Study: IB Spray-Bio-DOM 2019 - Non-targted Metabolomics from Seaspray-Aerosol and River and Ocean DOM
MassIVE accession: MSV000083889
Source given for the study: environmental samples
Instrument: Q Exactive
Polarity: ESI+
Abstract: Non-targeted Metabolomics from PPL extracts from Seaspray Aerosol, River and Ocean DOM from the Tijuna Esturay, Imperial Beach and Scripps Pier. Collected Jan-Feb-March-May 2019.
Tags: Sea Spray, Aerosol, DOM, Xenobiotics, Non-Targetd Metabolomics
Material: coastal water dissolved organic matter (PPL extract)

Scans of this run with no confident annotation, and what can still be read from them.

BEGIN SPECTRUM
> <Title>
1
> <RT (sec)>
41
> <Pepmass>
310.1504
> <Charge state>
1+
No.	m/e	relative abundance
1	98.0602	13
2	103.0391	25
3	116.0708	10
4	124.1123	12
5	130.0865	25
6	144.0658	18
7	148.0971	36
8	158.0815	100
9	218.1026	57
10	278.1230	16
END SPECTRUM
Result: Likely formula C12H23NO8 ([M+H]+, ion C12H24NO8+). Estimated probability 0.90.
Assigned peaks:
  278.1230 = C11H20NO7+ (loss of CH4O)
  218.1026 = C9H16NO5+ (loss of C3H8O3)
  158.0815 = C7H12NO3+
  148.0971 = C6H14NO3+
  144.0658 = C6H10NO3+
  130.0865 = C6H12NO2+
  124.1123 = C8H14N+
  116.0708 = C5H10NO2+
  103.0391 = C4H7O3+
  98.0602 = C5H8NO+
Candidates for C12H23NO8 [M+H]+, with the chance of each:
  COC1OC(CC2(CO)NCC(O)C2O)C(O)C(O)C1O (7%)
  COC1OC(CN2CC(O)C(O)C2CO)C(O)C(O)C1O (5%)
  something else (88%)

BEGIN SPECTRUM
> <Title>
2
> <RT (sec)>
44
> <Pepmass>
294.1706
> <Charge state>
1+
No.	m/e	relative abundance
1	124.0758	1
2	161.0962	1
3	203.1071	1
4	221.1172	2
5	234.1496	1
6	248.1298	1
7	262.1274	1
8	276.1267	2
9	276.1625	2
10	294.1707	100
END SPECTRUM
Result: Tentative composition C16H24NO4+. This scan alone may not settle the call. Estimated probability 0.80.
Assigned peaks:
  294.1707 = C16H24NO4+ (precursor)
  234.1496 = C14H20NO2+ (loss of C2H4O2)
  221.1172 = C13H17O3+ (loss of C3H7NO)
  203.1071 = C13H15O2+ (loss of C3H9NO2)
  161.0962 = C11H13O+
  124.0758 = C7H10NO+

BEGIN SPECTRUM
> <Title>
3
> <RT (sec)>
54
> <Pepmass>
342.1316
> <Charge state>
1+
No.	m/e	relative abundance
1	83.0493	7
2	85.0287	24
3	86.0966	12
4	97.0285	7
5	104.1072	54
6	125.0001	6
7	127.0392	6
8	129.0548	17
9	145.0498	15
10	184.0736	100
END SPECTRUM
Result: Likely formula C12H24NO8P ([M+H]+, ion C12H25NO8P+). Likely class: Glycerophospholipids. Estimated probability 0.86.
Assigned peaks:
  184.0736 = C5H15NO4P+
  145.0498 = C6H9O4+
  129.0548 = C6H9O3+
  127.0392 = C6H7O3+
  125.0001 = C2H6O4P+
  104.1072 = C5H14NO+
  97.0285 = C5H5O2+
  86.0966 = C5H12N+
  85.0287 = C4H5O2+
  83.0493 = C5H7O+
Candidates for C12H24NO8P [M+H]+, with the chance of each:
  CC(=O)OCC(COP(=O)([O-])OCC[N+](C)(C)C)OC(C)=O (10%)
  something else (90%)

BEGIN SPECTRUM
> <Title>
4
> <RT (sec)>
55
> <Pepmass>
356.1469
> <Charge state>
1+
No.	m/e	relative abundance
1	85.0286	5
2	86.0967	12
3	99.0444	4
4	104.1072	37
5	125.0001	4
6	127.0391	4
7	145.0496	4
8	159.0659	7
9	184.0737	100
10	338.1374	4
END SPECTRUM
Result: Tentatively the lipid LPC 5:1;O (C13H26NO8P, [M+H]+). Estimated probability 0.58.
Assigned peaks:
  338.1374 = C13H25NO7P+ (loss of H2O)
  184.0737 = C5H15NO4P+
  159.0659 = C7H11O4+
  127.0391 = C6H7O3+
  104.1072 = C5H14NO+
  99.0444 = C5H7O2+
  86.0967 = C5H12N+
  85.0286 = C4H5O2+

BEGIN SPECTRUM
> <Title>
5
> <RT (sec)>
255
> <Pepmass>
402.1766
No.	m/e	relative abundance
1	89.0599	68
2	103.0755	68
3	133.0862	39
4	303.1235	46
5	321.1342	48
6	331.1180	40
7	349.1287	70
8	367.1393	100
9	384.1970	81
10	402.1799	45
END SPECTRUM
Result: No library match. No confident formula. Neutral losses: H2O + NH3 to 367.1393. Fragments with one fitting formula: 133.0862 C6H13O3+, 103.0755 C5H11O2+, 89.0599 C4H9O2+. Possible markers: 133.0862 (polyethylene glycol unit), 89.0599 (polyethylene glycol unit).

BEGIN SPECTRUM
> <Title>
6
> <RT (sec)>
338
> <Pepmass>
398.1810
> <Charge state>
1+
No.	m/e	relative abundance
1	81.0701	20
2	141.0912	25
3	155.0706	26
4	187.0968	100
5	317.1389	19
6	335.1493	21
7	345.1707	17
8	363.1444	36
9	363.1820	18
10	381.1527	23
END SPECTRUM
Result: Likely formula C19H24O8 ([M+NH4]+, ion C19H28NO8+). Estimated probability 0.85.
Assigned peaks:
  363.1444 = C19H23O7+ (loss of H2O + NH3)
  335.1493 = C18H23O6+ (loss of CH5NO2)
  317.1389 = C18H21O5+ (loss of CH7NO3)
  187.0968 = C9H15O4+
  155.0706 = C8H11O3+
  141.0912 = C8H13O2+
  81.0701 = C6H9+

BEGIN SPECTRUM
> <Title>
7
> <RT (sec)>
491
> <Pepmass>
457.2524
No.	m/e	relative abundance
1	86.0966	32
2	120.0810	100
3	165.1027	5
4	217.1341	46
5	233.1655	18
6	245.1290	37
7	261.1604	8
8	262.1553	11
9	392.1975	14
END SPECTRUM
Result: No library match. Candidate ion formulas, none certain: C26H37N2O3S+ 0.54. Top candidate: [M+H]+ of C26H36N2O3S. Under C26H37N2O3S+: fragment formulas: 261.1604 C15H21N2O2+, 245.1290 C14H17N2O2+, 233.1655 C14H21N2O+, 217.1341 C13H17N2O+, 165.1027 C9H13N2O+, 120.0810 C8H10N+, 86.0966 C5H12N+.

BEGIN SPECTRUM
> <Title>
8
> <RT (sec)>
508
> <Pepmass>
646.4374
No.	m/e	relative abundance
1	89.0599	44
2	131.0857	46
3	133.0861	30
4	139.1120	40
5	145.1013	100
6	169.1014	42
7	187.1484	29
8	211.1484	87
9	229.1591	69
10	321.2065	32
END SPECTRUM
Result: Likely formula C30H60O13 ([M+NH4]+, ion C30H64NO13+). Likely class: Fatty Acyls. This scan alone may not settle the call. Estimated probability 0.91.
Assigned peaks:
  321.2065 = C19H29O4+
  229.1591 = C16H21O+
  211.1484 = C16H19+
  187.1484 = C14H19+
  169.1014 = C13H13+
  145.1013 = C11H13+
  139.1120 = C9H15O+
  133.0861 = C6H13O3+
  131.0857 = C10H11+
  89.0599 = C4H9O2+

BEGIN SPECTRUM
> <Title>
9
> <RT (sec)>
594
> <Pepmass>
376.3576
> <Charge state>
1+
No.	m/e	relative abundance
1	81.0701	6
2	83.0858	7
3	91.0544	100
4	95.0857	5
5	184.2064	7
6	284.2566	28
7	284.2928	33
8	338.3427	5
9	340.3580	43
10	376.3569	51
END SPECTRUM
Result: The ion is C25H46NO+.

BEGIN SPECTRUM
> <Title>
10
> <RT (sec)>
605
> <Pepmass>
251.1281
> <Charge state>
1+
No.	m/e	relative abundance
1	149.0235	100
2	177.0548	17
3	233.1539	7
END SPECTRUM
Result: Likely formula C14H18O4 ([M+H]+, ion C14H19O4+). Likely class: Benzene and substituted derivatives. Estimated probability 0.99.
Assigned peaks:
  177.0548 = C10H9O3+ (loss of C4H10O)
  149.0235 = C8H5O3+
Candidates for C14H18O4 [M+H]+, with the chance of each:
  2-O-butyl 1-O-ethyl benzene-1,2-dicarboxylate, CCCCOC(=O)c1ccccc1C(=O)OCC (30%)
  1-O-ethyl 2-O-(2-methylpropyl) benzene-1,2-dicarboxylate, CCOC(=O)c1ccccc1C(=O)OCC(C)C (4%)
  something else (66%)

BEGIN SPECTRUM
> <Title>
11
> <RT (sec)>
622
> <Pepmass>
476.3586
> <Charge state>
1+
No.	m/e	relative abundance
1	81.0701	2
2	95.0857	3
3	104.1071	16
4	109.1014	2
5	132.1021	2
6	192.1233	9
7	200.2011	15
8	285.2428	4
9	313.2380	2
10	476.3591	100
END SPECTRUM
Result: Tentative composition C25H50NO7+. Estimated probability 0.61.
Assigned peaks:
  476.3591 = C25H50NO7+ (precursor)
  313.2380 = C18H33O4+
  285.2428 = C17H33O3+
  200.2011 = C12H26NO+
  192.1233 = C8H18NO4+
  132.1021 = C6H14NO2+
  109.1014 = C8H13+
  104.1071 = C5H14NO+
  95.0857 = C7H11+
  81.0701 = C6H9+
Candidates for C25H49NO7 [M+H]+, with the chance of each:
  CCCCCCCCCCCCCC(=O)OCC(O)COCC(OCC[N+](C)(C)C)C(=O)[O-] (in silico) (15%)
  something else (85%)

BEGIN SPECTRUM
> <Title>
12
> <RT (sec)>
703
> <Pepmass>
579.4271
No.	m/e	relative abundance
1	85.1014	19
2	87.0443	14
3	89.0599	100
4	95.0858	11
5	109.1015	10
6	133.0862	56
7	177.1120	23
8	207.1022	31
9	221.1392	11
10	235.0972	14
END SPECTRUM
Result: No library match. Candidate ion formulas, none certain: C34H59O7+ 0.58. Top candidate: [M+H]+ of C34H58O7. Under C34H59O7+: fragments: 235.0972 C13H15O4+, 207.1022 C12H15O3+, 109.1015 C8H13+, 95.0858 C7H11+, 87.0443 C4H7O2+, 85.1014 C6H13+.

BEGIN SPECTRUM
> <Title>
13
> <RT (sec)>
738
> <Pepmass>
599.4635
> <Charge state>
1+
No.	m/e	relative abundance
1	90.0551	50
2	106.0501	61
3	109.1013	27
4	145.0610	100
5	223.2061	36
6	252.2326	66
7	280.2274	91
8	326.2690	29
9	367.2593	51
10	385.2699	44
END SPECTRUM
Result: [M+H]+ of C33H62N2O7; a weak lead is CCCCCCCCCCCCC(=O)OC(CCCCCCC)CCCCCCC(=O)NCC(=O)NC(CO)C(=O)O or something close to it. Likely class: Carboxylic acids and derivatives. Estimated probability 0.51.
Assigned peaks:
  385.2699 = C20H37N2O5+
  367.2593 = C20H35N2O4+
  326.2690 = C19H36NO3+
  280.2274 = C17H30NO2+
  252.2326 = C16H30NO+
  223.2061 = C15H27O+
  145.0610 = C5H9N2O3+
  109.1013 = C8H13+
  106.0501 = C3H8NO3+
  90.0551 = C3H8NO2+
Candidates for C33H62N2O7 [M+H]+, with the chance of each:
  CCCCCCCCCCCCC(=O)OC(CCCCCCC)CCCCCCC(=O)NCC(=O)NC(CO)C(=O)O (28%)
  CC(C)CCCCCCCCCC(=O)OC(CCCCCCCCCC(C)C)CC(=O)NCC(=O)NC(CO)C(=O)O (in silico) (12%)
  something else (60%)

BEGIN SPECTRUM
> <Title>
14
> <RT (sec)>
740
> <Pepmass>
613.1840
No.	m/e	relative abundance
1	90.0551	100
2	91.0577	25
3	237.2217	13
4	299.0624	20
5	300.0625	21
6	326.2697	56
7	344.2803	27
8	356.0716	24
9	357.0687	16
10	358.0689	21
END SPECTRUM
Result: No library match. No confident formula. Fragments with one fitting formula: 90.0551 C3H8NO2+.

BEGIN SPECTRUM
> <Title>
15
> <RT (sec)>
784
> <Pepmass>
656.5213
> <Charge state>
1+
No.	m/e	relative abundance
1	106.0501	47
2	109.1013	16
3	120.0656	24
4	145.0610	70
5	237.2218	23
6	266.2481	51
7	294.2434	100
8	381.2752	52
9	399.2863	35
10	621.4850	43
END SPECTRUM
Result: Likely formula C36H66N2O7 ([M+NH4]+, ion C36H70N3O7+). Likely class: Carboxylic acids and derivatives. Estimated probability 0.90.
Assigned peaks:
  621.4850 = C36H65N2O6+ (loss of H2O + NH3)
  399.2863 = C21H39N2O5+
  381.2752 = C21H37N2O4+
  294.2434 = C18H32NO2+
  266.2481 = C17H32NO+
  237.2218 = C16H29O+
  145.0610 = C5H9N2O3+
  120.0656 = C4H10NO3+
  109.1013 = C8H13+
  106.0501 = C3H8NO3+
Candidates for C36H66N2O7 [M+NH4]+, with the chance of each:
  CC(C)CCCCCCCC=CCCC(=O)OC(CCCCCCCCCCC(C)C)CC(=O)NCC(=O)NC(CO)C(=O)O (8%)
  CCCCCC=CCCCCCCCC(=O)OC(CCCCCCCC)CCCCCCC(=O)NCC(=O)NC(CO)C(=O)O (5%)
  CCCCCC=CCCCCCCCC(=O)OC(CCCCCCC)CCCCCCCC(=O)NCC(=O)NC(CO)C(=O)O (in silico) (3%)
  something else (84%)

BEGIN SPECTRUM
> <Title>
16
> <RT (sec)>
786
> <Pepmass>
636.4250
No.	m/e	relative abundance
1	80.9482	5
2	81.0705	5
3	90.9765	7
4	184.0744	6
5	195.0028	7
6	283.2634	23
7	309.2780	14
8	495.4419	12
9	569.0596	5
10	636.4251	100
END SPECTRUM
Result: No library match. No confident formula. Fragments with one fitting formula: 81.0705 C6H9+.
